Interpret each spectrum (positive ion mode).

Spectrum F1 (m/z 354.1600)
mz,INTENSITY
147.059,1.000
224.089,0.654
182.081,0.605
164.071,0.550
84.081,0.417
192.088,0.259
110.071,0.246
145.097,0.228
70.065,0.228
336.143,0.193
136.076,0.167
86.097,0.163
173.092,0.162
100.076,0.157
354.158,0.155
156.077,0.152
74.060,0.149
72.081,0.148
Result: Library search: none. Formula: undetermined. Fragments with one fitting formula: 86.097 C5H12N+, 84.081 C5H10N+, 74.060 C3H8NO+, 72.081 C4H10N+, 70.065 C4H8N+. Commonly read as 86.097 (leucine or isoleucine immonium), 84.081 (lysine or pipecolate immonium), 70.065 (proline immonium), though other structures fit. Retention 0.7 min.

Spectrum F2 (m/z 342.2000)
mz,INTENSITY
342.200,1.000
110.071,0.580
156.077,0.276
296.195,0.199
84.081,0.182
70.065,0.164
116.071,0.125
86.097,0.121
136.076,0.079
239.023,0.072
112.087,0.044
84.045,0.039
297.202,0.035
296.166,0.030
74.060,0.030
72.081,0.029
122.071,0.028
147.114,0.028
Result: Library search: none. Ranked ion formulas (unconfirmed): C16H28N3O5+ 0.24. Neutral losses: CH2O2 to 296.195. Fragments with one fitting formula: 116.071 C5H10NO2+, 86.097 C5H12N+, 84.081 C5H10N+, 84.045 C4H6NO+, 74.060 C3H8NO+, 72.081 C4H10N+, 70.065 C4H8N+. Commonly read as 86.097 (leucine or isoleucine immonium), 84.081 (lysine or pipecolate immonium), 70.065 (proline immonium), though other structures fit. Retention 0.7 min.

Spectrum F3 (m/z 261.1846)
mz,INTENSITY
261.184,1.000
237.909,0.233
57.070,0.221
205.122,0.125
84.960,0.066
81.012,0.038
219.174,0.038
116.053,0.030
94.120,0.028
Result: Tentative composition C17H25O2+. A better scan would help confirm this. Retention 0.0 min.

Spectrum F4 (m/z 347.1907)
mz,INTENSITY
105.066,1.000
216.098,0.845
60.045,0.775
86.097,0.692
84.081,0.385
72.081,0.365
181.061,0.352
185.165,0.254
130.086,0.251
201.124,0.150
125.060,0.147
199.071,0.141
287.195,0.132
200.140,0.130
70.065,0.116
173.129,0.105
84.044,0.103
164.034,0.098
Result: [M+H]+ of C14H26N4O6; a weak lead is Ser-Gln-Ile, CCC(C)C(NC(=O)C(CCC(N)=O)NC(=O)C(N)CO)C(=O)O or something close to it. Likely class: Carboxylic acids and derivatives. Confidence 0.52. Retention 0.6 min.
Assigned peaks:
60.045 C2H6NO+
70.065 C4H8N+
72.081 C4H10N+
84.044 C4H6NO+
84.081 C5H10N+
86.097 C5H12N+
105.066 C3H9N2O2+
125.060 C7H9O2+
130.086 C6H12NO2+
164.034 C8H6NO3+
173.129 C8H17N2O2+
181.061 C8H9N2O3+
185.165 C10H21N2O+
199.071 C8H11N2O4+
200.140 C9H18N3O2+
201.124 C9H17N2O3+
216.098 C8H14N3O4+
Possible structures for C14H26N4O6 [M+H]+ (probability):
Ser-Gln-Ile, CCC(C)C(NC(=O)C(CCC(N)=O)NC(=O)C(N)CO)C(=O)O: 13%
Ser-Gln-Leu, CC(C)CC(NC(=O)C(CCC(N)=O)NC(=O)C(N)CO)C(=O)O: 10%
none of these: 77%

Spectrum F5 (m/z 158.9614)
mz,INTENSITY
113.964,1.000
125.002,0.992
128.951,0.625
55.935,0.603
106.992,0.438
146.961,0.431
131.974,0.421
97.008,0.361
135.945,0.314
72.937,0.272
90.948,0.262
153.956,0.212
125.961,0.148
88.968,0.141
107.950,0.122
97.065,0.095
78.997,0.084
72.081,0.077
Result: Likely inorganic or metal-containing ion. Confidence 0.80. Retention 0.7 min.

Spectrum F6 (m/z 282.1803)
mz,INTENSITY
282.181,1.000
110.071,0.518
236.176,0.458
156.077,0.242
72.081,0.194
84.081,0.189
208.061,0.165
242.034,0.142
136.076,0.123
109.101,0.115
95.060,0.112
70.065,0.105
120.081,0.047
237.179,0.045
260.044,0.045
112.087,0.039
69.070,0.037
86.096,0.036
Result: [M+H]+ of C14H23N3O3; a weak lead is 3-(1H-imidazol-5-yl)-2-(octanoylamino)propanoic acid, CCCCCCCC(=O)NC(Cc1cnc[nH]1)C(=O)O or something close to it. Likely class: Carboxylic acids and derivatives. Confidence 0.67. Retention 0.8 min.
Assigned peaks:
69.070 C5H9+
70.065 C4H8N+
72.081 C4H10N+
84.081 C5H10N+
86.096 C5H12N+
95.060 C5H7N2+
109.101 C8H13+
110.071 C5H8N3+
112.087 C5H10N3+
120.081 C8H10N+
136.076 C8H10NO+
156.077 C6H10N3O2+
236.176 C13H22N3O+ loss of CH2O2
282.181 C14H24N3O3+ precursor

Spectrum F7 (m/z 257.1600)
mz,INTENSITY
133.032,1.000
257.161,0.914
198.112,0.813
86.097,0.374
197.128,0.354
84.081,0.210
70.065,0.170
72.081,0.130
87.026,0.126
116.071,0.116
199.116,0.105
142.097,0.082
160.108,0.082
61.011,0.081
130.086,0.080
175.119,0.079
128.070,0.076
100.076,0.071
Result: Ion C11H21N4O3+, likely [M+H]+ of C11H20N4O3; structure open. Confidence 0.96. Retention 0.7 min.
Assigned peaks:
70.065 C4H8N+
72.081 C4H10N+
84.081 C5H10N+
86.097 C5H12N+
100.076 C5H10NO+
116.071 C5H10NO2+
128.070 C6H10NO2+
130.086 C6H12NO2+
142.097 C6H12N3O+
160.108 C6H14N3O2+ loss of C5H7NO
175.119 C6H15N4O2+ loss of C5H6O
197.128 C10H17N2O2+ loss of CH4N2O
198.112 C10H16NO3+ loss of CH5N3
257.161 C11H21N4O3+ precursor
Possible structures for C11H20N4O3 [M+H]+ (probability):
N=C(N)NCCCCC(=O)N1CCCC1C(=O)O (in silico): 12%
none of these: 88%

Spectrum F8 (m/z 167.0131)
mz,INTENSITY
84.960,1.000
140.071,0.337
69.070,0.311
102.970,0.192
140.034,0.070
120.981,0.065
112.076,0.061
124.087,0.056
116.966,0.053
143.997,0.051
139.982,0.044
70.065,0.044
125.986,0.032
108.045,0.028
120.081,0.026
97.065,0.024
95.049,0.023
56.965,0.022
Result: Likely calcium adduct ion: CaC5H7N2O2+. Confidence 0.86. Retention 0.8 min.

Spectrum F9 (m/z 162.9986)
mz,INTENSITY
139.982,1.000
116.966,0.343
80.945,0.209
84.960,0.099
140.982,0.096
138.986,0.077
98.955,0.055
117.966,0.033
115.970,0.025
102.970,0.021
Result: Likely inorganic or metal-containing ion. Confidence 0.80. Retention 1.1 min.

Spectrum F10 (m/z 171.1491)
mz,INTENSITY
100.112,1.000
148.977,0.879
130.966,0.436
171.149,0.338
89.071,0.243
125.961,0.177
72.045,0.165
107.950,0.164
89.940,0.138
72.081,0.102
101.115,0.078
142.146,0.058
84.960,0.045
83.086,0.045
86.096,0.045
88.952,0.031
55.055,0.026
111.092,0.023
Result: Ion C9H19N2O+, likely [M+H]+ of C9H18N2O; structure open. Retention 0.1 min.

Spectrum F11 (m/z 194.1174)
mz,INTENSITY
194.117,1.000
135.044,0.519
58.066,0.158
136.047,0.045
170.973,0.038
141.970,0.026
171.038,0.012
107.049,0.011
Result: Ion C11H16NO2+, likely [M]+ of C11H16NO2; structure open. Confidence 0.87. Retention 0.2 min.
Assigned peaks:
58.066 C3H8N+
135.044 C8H7O2+ loss of C3H9N
194.117 C11H16NO2+ precursor
Possible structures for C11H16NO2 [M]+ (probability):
(4-carboxyphenyl)methyl-trimethylazanium, C[N+](C)(C)Cc1ccc(C(=O)O)cc1: 56%
(3-carboxyphenyl)methyl-trimethylazanium, C[N+](C)(C)Cc1cccc(C(=O)O)c1: 6%
none of these: 38%

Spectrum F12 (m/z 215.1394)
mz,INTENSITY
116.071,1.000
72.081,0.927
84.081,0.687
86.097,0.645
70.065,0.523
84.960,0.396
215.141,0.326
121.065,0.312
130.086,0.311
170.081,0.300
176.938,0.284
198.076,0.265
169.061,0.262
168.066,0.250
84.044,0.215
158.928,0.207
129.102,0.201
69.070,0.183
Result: Ion C10H19N2O3+, likely [M+H]+ of C10H18N2O3; structure open. Likely class: Carboxylic acids and derivatives. Confidence 0.84. Retention 0.7 min.
Assigned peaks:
69.070 C5H9+
70.065 C4H8N+
72.081 C4H10N+
84.044 C4H6NO+
84.081 C5H10N+
86.097 C5H12N+
116.071 C5H10NO2+ loss of C5H9NO
121.065 C8H9O+ loss of C2H10N2O2
129.102 C6H13N2O+ loss of C4H6O2
130.086 C6H12NO2+ loss of C4H7NO
170.081 C8H12NO3+ loss of C2H7N
215.141 C10H19N2O3+ precursor

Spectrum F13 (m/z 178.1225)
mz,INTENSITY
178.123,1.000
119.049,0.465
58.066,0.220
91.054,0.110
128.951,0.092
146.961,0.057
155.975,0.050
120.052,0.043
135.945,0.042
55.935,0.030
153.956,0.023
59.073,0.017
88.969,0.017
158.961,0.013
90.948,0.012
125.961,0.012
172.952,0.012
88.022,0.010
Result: [M]+ of C11H16NO; a weak lead is trimethyl(phenacyl)azanium, C[N+](C)(C)CC(=O)c1ccccc1 or something close to it. Confidence 0.51. Retention 0.1 min.
Assigned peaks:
58.066 C3H8N+
91.054 C7H7+ loss of C4H9NO
119.049 C8H7O+ loss of C3H9N
178.123 C11H16NO+ precursor
Possible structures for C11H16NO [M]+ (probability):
trimethyl(phenacyl)azanium, C[N+](C)(C)CC(=O)c1ccccc1: 44%
none of these: 56%

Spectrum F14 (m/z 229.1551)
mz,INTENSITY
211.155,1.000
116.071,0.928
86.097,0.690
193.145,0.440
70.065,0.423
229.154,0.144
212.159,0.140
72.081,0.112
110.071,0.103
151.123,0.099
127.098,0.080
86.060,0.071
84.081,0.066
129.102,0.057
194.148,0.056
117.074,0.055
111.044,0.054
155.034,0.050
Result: Ion C11H21N2O3+, likely [M+H]+ of C11H20N2O3; structure open. Likely class: Carboxylic acids and derivatives. Confidence 0.87. Retention 0.9 min.
Assigned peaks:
70.065 C4H8N+
72.081 C4H10N+
84.081 C5H10N+
86.060 C4H8NO+
86.097 C5H12N+
111.044 C6H7O2+
116.071 C5H10NO2+
129.102 C6H13N2O+
151.123 C9H15N2+ loss of C2H6O3
229.154 C11H21N2O3+ precursor
Possible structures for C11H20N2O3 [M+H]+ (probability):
Leucylproline, CC(C)CC(N)C(=O)N1CCCC1C(=O)O: 21%
H-Ile-Pro-OH, CCC(C)C(N)C(=O)N1CCCC1C(=O)O: 5%
none of these: 74%

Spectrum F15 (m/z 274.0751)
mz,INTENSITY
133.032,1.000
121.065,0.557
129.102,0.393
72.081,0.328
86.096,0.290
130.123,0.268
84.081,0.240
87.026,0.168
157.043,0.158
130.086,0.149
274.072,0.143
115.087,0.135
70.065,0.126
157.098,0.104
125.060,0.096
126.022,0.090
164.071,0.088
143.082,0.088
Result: Ion C11H16NO5S+, likely [M+H]+ of C11H15NO5S; structure open. A better scan would help confirm this. Confidence 0.81. Retention 1.0 min.
Assigned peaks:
70.065 C4H8N+
72.081 C4H10N+
84.081 C5H10N+
86.096 C5H12N+
87.026 C4H7S+
121.065 C8H9O+
125.060 C7H9O2+
126.022 C2H8NO3S+
130.086 C6H12NO2+
133.032 C5H9O2S+
164.071 C9H10NO2+
274.072 C11H16NO5S+ precursor
Possible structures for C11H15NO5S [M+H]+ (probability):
O=C(CCc1cccc(O)c1)NCCS(=O)(=O)O (in silico): 14%
none of these: 86%

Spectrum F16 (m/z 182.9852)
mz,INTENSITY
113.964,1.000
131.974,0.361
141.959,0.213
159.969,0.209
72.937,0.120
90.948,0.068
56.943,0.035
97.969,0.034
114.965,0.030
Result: Likely inorganic or metal-containing ion. Confidence 0.80. Retention 0.8 min.

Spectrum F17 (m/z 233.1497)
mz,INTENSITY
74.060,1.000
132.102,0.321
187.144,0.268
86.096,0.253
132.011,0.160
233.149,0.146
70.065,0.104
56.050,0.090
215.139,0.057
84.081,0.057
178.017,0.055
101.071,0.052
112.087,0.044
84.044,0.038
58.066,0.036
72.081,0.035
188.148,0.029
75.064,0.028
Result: Ion C10H21N2O4+, likely [M+H]+ of C10H20N2O4; structure open. Likely class: Carboxylic acids and derivatives. Confidence 0.96. Retention 0.6 min.
Assigned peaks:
56.050 C3H6N+
70.065 C4H8N+
74.060 C3H8NO+
84.081 C5H10N+
86.096 C5H12N+
101.071 C4H9N2O+
132.102 C6H14NO2+
187.144 C9H19N2O2+ loss of CH2O2
215.139 C10H19N2O3+ loss of H2O
233.149 C10H21N2O4+ precursor
Possible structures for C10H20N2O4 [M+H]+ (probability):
Threonylleucine, CC(C)CC(NC(=O)C(N)C(C)O)C(=O)O: 30%
Thr-Ile, CCC(C)C(NC(=O)C(N)C(C)O)C(=O)O: 10%
none of these: 60%

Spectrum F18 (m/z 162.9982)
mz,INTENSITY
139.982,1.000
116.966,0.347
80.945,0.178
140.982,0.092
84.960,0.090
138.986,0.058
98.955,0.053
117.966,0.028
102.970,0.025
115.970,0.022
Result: Likely inorganic or metal-containing ion. Confidence 0.80. Retention 0.8 min.

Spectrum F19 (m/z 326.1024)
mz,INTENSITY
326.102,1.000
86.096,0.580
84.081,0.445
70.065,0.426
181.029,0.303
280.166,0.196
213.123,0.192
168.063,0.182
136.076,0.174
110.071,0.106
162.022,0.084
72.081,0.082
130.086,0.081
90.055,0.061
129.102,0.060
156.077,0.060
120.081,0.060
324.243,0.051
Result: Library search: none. Formula: undetermined. Fragments with one fitting formula: 120.081 C8H10N+, 90.055 C3H8NO2+, 86.096 C5H12N+, 84.081 C5H10N+, 72.081 C4H10N+, 70.065 C4H8N+. Commonly read as 86.096 (leucine or isoleucine immonium), 84.081 (lysine or pipecolate immonium), 70.065 (proline immonium), though other structures fit. Retention 0.8 min.

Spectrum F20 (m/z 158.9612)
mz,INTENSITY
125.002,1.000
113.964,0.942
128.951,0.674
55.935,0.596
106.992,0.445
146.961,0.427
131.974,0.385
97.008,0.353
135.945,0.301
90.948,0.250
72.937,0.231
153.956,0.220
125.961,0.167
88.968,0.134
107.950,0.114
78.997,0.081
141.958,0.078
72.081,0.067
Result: Likely inorganic or metal-containing ion. Confidence 0.80. Retention 0.9 min.

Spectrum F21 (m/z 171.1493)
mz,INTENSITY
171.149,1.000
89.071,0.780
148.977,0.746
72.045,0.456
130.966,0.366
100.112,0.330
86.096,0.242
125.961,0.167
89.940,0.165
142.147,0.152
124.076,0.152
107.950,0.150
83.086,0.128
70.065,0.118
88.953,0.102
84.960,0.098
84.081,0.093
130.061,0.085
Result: Ion C9H19N2O+, likely [M+H]+ of C9H18N2O; structure open. Confidence 0.87. Retention 0.7 min.
Assigned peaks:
70.065 C4H8N+
72.045 C3H6NO+ loss of C6H13N
83.086 C6H11+ loss of C3H8N2O
84.081 C5H10N+ loss of C4H9NO
86.096 C5H12N+ loss of C4H7NO
89.071 C3H9N2O+ loss of C6H10
100.112 C6H14N+ loss of C3H5NO
171.149 C9H19N2O+ precursor
Possible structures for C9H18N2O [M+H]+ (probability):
3-Cyclohexyl-1,1-dimethylurea, CN(C)C(=O)NC1CCCCC1: 13%
1-Cyclohexyl-3-ethylurea, CCNC(=O)NC1CCCCC1: 3%
none of these: 84%

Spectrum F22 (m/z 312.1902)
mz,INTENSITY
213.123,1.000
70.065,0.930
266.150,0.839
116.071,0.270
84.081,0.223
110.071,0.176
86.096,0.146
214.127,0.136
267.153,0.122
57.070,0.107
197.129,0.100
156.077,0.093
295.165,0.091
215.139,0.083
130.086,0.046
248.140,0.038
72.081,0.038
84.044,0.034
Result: [M+H]+ of C15H25N3O4; a weak lead is Val-pro-pro, CC(C)C(N)C(=O)N1CCCC1C(=O)N1CCCC1C(=O)O or something close to it. Confidence 0.66. Retention 0.9 min.
Assigned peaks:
57.070 C4H9+
70.065 C4H8N+
84.081 C5H10N+
86.096 C5H12N+
110.071 C5H8N3+
116.071 C5H10NO2+
130.086 C6H12NO2+
156.077 C6H10N3O2+
197.129 C10H17N2O2+
213.123 C10H17N2O3+ loss of C5H9NO
215.139 C10H19N2O3+ loss of C5H7NO
266.150 C13H20N3O3+ loss of C2H6O
295.165 C15H23N2O4+ loss of NH3
Possible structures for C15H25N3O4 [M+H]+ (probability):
Val-pro-pro, CC(C)C(N)C(=O)N1CCCC1C(=O)N1CCCC1C(=O)O: 66%
none of these: 34%

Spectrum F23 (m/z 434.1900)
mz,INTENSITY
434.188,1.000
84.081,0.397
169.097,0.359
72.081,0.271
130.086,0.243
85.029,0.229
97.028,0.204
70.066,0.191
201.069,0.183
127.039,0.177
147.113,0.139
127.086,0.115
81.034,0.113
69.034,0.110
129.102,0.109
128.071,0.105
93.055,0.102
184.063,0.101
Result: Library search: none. Ranked ion formulas (unconfirmed): C21H28N3O7+ 0.10. Fragments with one fitting formula: 93.055 C3H9O3+, 85.029 C4H5O2+, 84.081 C5H10N+, 72.081 C4H10N+, 70.066 C4H8N+. Commonly read as 84.081 (lysine or pipecolate immonium), 70.066 (proline immonium), though other structures fit. Retention 0.3 min.

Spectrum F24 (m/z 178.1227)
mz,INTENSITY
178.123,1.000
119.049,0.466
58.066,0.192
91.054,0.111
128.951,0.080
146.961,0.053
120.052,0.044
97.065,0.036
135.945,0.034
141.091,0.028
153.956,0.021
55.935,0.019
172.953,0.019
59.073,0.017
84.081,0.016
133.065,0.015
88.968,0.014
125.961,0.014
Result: [M]+ of C11H16NO; a weak lead is trimethyl(phenacyl)azanium, C[N+](C)(C)CC(=O)c1ccccc1 or something close to it. Confidence 0.51. Retention 0.8 min.
Assigned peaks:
58.066 C3H8N+
91.054 C7H7+ loss of C4H9NO
97.065 C6H9O+ loss of C5H7N
119.049 C8H7O+ loss of C3H9N
178.123 C11H16NO+ precursor
Possible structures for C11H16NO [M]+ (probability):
trimethyl(phenacyl)azanium, C[N+](C)(C)CC(=O)c1ccccc1: 44%
none of these: 56%

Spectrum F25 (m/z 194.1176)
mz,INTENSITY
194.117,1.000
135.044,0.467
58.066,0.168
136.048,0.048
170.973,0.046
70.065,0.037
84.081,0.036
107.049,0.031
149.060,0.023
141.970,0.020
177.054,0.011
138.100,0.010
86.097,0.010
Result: Ion C11H16NO2+, likely [M]+ of C11H16NO2; structure open. Confidence 0.84. Retention 0.9 min.
Assigned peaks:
58.066 C3H8N+
70.065 C4H8N+
84.081 C5H10N+
107.049 C7H7O+ loss of C4H9NO
135.044 C8H7O2+ loss of C3H9N
149.060 C9H9O2+ loss of C2H7N
194.117 C11H16NO2+ precursor
Possible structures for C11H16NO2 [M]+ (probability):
(4-carboxyphenyl)methyl-trimethylazanium, C[N+](C)(C)Cc1ccc(C(=O)O)cc1: 55%
(3-carboxyphenyl)methyl-trimethylazanium, C[N+](C)(C)Cc1cccc(C(=O)O)c1: 6%
none of these: 39%

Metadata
Organism or sample type: Mus musculus
Instrument: Q Exactive
Study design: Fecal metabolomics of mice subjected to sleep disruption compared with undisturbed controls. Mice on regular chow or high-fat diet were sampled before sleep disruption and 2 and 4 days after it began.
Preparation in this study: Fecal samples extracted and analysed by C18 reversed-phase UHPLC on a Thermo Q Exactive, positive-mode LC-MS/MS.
Treatment: control (no sleep disruption)
Strain: C57BL/6N
Time: before sleep disruption
Method: C18 RP UHPLC, Q Exactive, positive mode
Material: feces
Medium: regular chow diet
Latitude and longitude as deposited: 42.06 N, 87.67 W
Title: ONR MouseStudy
Accession: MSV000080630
